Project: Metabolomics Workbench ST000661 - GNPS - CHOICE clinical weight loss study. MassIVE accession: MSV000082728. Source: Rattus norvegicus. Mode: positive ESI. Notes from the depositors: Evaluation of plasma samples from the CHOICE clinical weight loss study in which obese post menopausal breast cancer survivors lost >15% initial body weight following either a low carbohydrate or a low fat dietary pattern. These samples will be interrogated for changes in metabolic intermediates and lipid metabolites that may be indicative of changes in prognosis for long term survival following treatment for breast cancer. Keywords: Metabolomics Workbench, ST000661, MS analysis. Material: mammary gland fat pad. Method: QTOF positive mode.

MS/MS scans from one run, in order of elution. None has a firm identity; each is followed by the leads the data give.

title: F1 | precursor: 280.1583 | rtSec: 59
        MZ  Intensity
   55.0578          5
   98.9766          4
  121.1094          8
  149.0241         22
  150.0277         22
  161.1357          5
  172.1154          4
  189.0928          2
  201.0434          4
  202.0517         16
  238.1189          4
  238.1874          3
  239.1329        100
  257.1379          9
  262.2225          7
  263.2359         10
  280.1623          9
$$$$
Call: Candidate ion formulas, none certain: C12H26NO4S+, score 0.12.

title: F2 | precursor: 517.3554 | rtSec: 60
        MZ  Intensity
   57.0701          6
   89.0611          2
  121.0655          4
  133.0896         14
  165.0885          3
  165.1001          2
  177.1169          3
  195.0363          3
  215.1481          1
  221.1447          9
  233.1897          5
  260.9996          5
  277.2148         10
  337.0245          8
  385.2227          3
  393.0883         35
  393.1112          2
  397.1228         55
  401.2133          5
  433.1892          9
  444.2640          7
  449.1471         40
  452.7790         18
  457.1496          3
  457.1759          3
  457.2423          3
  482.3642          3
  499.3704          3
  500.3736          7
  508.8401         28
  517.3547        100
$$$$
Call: Low-mass fragments fit 121.0655 C8H9O+, 57.0701 C4H9+.

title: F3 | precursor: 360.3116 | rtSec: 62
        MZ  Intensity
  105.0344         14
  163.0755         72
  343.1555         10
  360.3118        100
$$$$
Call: Ion formula probably C20H42NO4+. This spectrum alone may not be enough to confirm it.
